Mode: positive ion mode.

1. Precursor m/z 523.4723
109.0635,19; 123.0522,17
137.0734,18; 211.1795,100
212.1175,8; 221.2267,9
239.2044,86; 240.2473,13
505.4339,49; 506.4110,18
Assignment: The ion is C33H63O4+. This scan alone may not settle the call. tR 40.1 min.

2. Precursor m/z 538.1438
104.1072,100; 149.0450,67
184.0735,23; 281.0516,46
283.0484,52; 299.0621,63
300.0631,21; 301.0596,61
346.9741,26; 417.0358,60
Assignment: Fragments with one fitting formula: 104.1072 C5H14NO+. tR 32.9 min.

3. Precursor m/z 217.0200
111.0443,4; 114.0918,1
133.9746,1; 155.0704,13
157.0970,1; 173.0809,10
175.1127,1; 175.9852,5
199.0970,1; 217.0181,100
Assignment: Unknown. tR 36.5 min.

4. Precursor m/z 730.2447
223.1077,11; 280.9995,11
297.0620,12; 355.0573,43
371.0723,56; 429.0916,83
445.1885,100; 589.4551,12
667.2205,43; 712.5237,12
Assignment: Candidate ion formulas, none certain: C34H40N3O15+, score 0.09. tR 34.6 min.

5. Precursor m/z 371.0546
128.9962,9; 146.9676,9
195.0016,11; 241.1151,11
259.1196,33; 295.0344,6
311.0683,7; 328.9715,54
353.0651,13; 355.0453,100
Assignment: Reads as metal adduct ion. This scan alone may not settle the call. tR 33.0 min.

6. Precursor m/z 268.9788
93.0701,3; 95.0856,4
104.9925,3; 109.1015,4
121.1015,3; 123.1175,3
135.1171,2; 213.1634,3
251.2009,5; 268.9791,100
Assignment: Unassigned. tR 28.5 min.

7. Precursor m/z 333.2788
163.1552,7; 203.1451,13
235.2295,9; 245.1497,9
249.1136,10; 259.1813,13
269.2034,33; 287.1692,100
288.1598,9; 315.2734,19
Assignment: Ion formula probably C22H37O2+. Some main peaks are unassigned, so the spectrum may be mixed. tR 33.4 min.

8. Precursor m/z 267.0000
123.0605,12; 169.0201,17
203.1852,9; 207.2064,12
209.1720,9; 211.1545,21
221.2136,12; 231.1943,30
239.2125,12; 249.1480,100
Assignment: Reads as inorganic or metal-containing ion. This scan alone may not settle the call. tR 28.6 min.

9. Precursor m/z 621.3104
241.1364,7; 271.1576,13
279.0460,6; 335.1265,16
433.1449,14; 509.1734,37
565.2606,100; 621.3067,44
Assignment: The ion is C33H51O7P2+. This scan alone may not settle the call. tR 34.5 min.

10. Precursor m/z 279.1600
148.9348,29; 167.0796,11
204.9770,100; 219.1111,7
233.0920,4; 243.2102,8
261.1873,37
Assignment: The ion is C16H23O4+. This scan alone may not settle the call. Some main peaks are unassigned, so the spectrum may be mixed. tR 32.5 min.

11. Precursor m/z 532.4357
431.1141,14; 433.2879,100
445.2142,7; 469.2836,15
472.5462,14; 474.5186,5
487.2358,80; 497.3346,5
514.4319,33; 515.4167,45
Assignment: Ion formula probably C33H58NO4+. Some main peaks are unassigned, so the spectrum may be mixed. tR 38.9 min.

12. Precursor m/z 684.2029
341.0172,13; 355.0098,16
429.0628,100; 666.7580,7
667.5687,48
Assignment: Reads as siloxane background ion. This scan alone may not settle the call. tR 31.1 min.

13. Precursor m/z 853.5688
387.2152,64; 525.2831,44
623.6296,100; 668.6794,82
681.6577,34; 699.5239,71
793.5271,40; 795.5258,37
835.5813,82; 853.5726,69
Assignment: Ion formula probably C46H82N2O10P+. Another ion of the same compound would help confirm this. tR 40.6 min.

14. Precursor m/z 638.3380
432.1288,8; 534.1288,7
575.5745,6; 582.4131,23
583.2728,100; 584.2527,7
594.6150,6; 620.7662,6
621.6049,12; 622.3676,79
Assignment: Ion formula probably C33H54NO7P2+. Another ion of the same compound would help confirm this. Some main peaks are unassigned, so the spectrum may be mixed. tR 34.5 min.

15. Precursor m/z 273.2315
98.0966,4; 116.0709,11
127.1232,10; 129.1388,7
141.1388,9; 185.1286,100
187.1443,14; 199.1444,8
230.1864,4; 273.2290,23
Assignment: Fragments with one fitting formula: 141.1388 C8H17N2+, 129.1388 C7H17N2+, 127.1232 C7H15N2+. tR 38.5 min.

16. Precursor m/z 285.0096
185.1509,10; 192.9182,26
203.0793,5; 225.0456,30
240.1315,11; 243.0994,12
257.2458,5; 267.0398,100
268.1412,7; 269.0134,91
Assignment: Reads as inorganic or metal-containing ion. This scan alone may not settle the call. tR 35.4 min.

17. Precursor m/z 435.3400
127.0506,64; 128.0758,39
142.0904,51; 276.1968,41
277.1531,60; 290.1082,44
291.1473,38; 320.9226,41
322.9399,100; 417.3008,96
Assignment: Fragments with one fitting formula: 127.0506 C5H7N2O2+. tR 38.1 min.

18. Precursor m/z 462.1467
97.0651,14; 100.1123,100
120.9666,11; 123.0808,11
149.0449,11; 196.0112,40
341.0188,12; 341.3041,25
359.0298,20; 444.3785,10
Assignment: Fragments with one fitting formula: 123.0808 C8H11O+, 100.1123 C6H14N+, 97.0651 C6H9O+. tR 30.4 min.

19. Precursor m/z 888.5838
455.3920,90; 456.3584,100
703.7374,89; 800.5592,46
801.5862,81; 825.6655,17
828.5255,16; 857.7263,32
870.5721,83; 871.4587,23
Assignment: Precursor loses H2O to 870.5721. tR 38.3 min.

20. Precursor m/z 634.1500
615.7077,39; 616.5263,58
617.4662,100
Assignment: Ion formula probably C39H24NO8+. tR 28.8 min.

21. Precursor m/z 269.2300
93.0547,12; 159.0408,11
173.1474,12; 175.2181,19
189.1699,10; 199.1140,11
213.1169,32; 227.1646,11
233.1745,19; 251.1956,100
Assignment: Unknown. tR 30.4 min.

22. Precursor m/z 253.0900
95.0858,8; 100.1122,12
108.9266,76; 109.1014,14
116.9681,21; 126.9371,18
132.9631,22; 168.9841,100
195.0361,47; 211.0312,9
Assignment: Fragments with one fitting formula: 109.1014 C8H13+, 95.0858 C7H11+. tR 40.0 min.

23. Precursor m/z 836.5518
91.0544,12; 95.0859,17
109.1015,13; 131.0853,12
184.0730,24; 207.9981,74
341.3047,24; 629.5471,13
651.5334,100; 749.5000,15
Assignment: Fragments with one fitting formula: 131.0853 C10H11+, 109.1015 C8H13+, 95.0859 C7H11+, 91.0544 C7H7+. tR 36.5 min.

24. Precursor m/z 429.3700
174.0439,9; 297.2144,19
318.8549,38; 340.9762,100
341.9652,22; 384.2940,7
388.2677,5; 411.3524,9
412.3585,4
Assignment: Reads as siloxane background ion. This scan alone may not settle the call. tR 31.0 min.

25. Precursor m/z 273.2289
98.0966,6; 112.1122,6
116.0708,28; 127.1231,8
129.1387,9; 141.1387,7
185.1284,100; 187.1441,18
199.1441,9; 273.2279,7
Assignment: Likely formula C13H28N4O2 ([M+H]+, ion C13H29N4O2+). tR 36.3 min.
Fragment ions: 273.2279 precursor; 199.1441 C10H19N2O2+; 187.1441 C9H19N2O2+; 185.1284 C9H17N2O2+; 141.1387 C8H17N2+; 129.1387 C7H17N2+; 127.1231 C7H15N2+; 116.0708 C5H10NO2+; 112.1122 C7H14N+; 98.0966 C6H12N+

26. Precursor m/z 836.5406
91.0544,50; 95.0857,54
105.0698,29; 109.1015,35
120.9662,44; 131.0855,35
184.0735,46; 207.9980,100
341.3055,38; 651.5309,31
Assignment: A weak lead: PS 40:6, C46H78NO10P, [M+H]+. tR 35.5 min.
Fragment ions: 341.3055 C21H41O3+; 184.0735 C5H15NO4P+; 131.0855 C10H11+; 109.1015 C8H13+; 105.0698 C8H9+; 95.0857 C7H11+; 91.0544 C7H7+

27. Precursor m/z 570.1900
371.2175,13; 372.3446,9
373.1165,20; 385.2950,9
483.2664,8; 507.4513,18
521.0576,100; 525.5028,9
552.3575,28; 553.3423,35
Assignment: Ion formula probably C28H32N3O8S+. Some main peaks are unassigned, so the spectrum may be mixed. tR 31.3 min.

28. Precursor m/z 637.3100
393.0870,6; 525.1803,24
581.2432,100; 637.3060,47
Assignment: Candidate ion formulas, none certain: C29H49O15+, score 0.31. tR 33.9 min.

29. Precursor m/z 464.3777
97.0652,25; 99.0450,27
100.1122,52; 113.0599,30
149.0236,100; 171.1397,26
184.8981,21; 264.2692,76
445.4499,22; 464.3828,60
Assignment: Fragments with one fitting formula: 113.0599 C6H9O2+, 100.1122 C6H14N+, 99.0450 C5H7O2+, 97.0652 C6H9O+. tR 36.5 min.

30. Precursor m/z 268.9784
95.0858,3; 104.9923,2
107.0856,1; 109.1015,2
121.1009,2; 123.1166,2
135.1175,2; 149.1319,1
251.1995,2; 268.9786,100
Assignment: No annotation. tR 35.0 min.

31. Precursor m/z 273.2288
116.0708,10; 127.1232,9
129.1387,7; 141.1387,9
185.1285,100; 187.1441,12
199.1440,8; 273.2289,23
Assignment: Likely formula C13H28N4O2 ([M+H]+, ion C13H29N4O2+). tR 32.5 min.
Fragment ions: 273.2289 precursor; 199.1440 C10H19N2O2+; 187.1441 C9H19N2O2+; 185.1285 C9H17N2O2+; 141.1387 C8H17N2+; 129.1387 C7H17N2+; 127.1232 C7H15N2+; 116.0708 C5H10NO2+

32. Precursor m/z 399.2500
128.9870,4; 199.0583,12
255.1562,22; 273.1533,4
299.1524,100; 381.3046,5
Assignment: The ion is C18H40O7P+. This scan alone may not settle the call. Some main peaks are unassigned, so the spectrum may be mixed. tR 33.4 min.

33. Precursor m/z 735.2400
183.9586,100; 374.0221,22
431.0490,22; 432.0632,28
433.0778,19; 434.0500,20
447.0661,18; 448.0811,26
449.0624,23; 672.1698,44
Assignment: Candidate ion formulas, none certain: C29H43N4O16S+, score 0.09. tR 34.9 min.

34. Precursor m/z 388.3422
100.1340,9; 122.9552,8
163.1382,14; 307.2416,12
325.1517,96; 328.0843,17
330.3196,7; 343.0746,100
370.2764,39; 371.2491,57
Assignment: Ion formula probably C22H46NO4+. This scan alone may not settle the call. Some main peaks are unassigned, so the spectrum may be mixed. tR 31.2 min.

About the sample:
Organism or sample type: Mus musculus
Acquired on: LTQ Orbitrap Velos
Preparation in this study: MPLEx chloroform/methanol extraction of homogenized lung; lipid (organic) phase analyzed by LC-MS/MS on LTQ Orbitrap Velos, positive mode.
Sample: time: 2 days; material: lung; method: lipidomics LC-MS/MS positive mode, LTQ Orbitrap Velos
Data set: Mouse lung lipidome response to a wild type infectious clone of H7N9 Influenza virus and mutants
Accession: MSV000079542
